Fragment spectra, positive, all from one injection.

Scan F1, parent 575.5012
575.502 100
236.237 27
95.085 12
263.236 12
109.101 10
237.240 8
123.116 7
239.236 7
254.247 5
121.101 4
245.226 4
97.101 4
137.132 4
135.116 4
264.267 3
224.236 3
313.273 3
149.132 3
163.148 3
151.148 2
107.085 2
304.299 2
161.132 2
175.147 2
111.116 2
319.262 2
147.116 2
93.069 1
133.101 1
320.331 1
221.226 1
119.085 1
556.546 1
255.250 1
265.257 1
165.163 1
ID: Composition C37H67O4+; not identified further. Estimated probability 0.99. RT = 1365 s.
Fragment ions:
  m/z 93.069 C7H9+
  m/z 95.085 C7H11+
  m/z 97.101 C7H13+
  m/z 107.085 C8H11+
  m/z 109.101 C8H13+
  m/z 111.116 C8H15+
  m/z 119.085 C9H11+
  m/z 121.101 C9H13+
  m/z 123.116 C9H15+
  m/z 133.101 C10H13+
  m/z 135.116 C10H15+
  m/z 137.132 C10H17+
  m/z 147.116 C11H15+
  m/z 149.132 C11H17+
  m/z 151.148 C11H19+
  m/z 161.132 C12H17+
  m/z 163.148 C12H19+
  m/z 175.147 C13H19+
  m/z 221.226 C16H29+
  m/z 239.236 C16H31O+
  m/z 245.226 C18H29+
  m/z 263.236 C18H31O+
  m/z 313.273 C19H37O3+
  m/z 319.262 C21H35O2+
  m/z 575.502 C37H67O4+ precursor

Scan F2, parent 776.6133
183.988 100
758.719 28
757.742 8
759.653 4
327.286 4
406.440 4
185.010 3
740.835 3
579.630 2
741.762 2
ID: Tentative composition C43H87NO8P+. A better scan would help confirm this. RT = 1367 s

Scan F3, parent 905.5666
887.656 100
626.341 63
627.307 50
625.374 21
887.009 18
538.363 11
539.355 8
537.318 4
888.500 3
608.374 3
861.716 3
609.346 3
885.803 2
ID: Tentative composition C55H75N4O7+. The selected precursor is its M+2 isotope peak. RT = 1369 s

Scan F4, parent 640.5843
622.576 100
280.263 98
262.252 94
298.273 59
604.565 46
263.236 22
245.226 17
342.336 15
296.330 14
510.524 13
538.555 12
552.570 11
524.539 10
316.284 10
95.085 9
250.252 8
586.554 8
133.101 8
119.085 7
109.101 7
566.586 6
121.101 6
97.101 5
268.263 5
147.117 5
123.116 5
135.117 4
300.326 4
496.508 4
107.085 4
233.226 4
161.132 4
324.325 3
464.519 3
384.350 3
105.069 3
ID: A weak lead: Cer 39:1;O4, C39H77NO5, [M+H]+. Estimated probability 0.59. RT = 1369 s.
Fragment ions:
  m/z 95.085 C7H11+
  m/z 97.101 C7H13+
  m/z 109.101 C8H13+
  m/z 119.085 C9H11+
  m/z 121.101 C9H13+
  m/z 123.116 C9H15+
  m/z 133.101 C10H13+
  m/z 135.117 C10H15+
  m/z 147.117 C11H15+
  m/z 245.226 C18H29+
  m/z 250.252 C17H32N+
  m/z 262.252 C18H32N+
  m/z 263.236 C18H31O+
  m/z 268.263 C17H34NO+
  m/z 280.263 C18H34NO+
  m/z 296.330 C20H42N+
  m/z 298.273 C18H36NO2+
  m/z 300.326 C19H42NO+
  m/z 316.284 C18H38NO3+
  m/z 342.336 C21H44NO2+
  m/z 496.508 C32H66NO2+
  m/z 510.524 C33H68NO2+
  m/z 524.539 C34H70NO2+
  m/z 538.555 C35H72NO2+
  m/z 552.570 C36H74NO2+
  m/z 566.586 C37H76NO2+
  m/z 586.554 C39H72NO2+
  m/z 604.565 C39H74NO3+
  m/z 622.576 C39H76NO4+

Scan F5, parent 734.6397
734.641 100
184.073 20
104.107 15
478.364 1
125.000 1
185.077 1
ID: A weak lead: PC O-34:0, C42H88NO6P, [M+H]+. Estimated probability 0.57. RT = 1371 s.
Fragment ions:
  m/z 104.107 C5H14NO+
  m/z 184.073 C5H15NO4P+
  m/z 734.641 C42H89NO6P+ precursor

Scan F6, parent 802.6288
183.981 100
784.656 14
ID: Tentative composition C45H89NO8P+. RT = 1371 s

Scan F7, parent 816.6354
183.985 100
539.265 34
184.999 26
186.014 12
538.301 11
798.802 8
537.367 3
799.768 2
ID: Tentative composition C46H89NO8P+. The selected precursor is its M+2 isotope peak. RT = 1373 s

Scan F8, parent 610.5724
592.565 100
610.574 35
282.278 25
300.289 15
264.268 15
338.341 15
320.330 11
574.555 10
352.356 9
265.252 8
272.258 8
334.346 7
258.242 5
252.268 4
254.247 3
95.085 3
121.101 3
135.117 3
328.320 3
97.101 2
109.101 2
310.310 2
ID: Tentative composition C38H76NO4+. Estimated probability 0.78. RT = 1373 s.
Fragment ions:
  m/z 252.268 C17H34N+
  m/z 258.242 C15H32NO2+
  m/z 264.268 C18H34N+
  m/z 265.252 C18H33O+
  m/z 272.258 C16H34NO2+
  m/z 282.278 C18H36NO+
  m/z 300.289 C18H38NO2+
  m/z 320.330 C22H42N+
  m/z 334.346 C23H44N+
  m/z 338.341 C22H44NO+
  m/z 352.356 C23H46NO+
  m/z 574.555 C38H72NO2+
  m/z 592.565 C38H74NO3+
  m/z 610.574 C38H76NO4+ precursor

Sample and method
Source given for the study: soil microbial community
Acquired on: LTQ Orbitrap Velos Pro
Study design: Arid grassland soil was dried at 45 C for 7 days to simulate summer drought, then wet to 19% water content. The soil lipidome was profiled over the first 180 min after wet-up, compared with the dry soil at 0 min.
Sample metadata: method: LC-MS/MS positive mode, reversed-phase lipidomics; time: 90 min after wet-up; material: arid grassland soil; treatment: rewetting with water to 19% gravimetric water
Study: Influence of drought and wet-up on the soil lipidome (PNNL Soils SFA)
Tags: soil lipidomics, drought, wet-up
Accession: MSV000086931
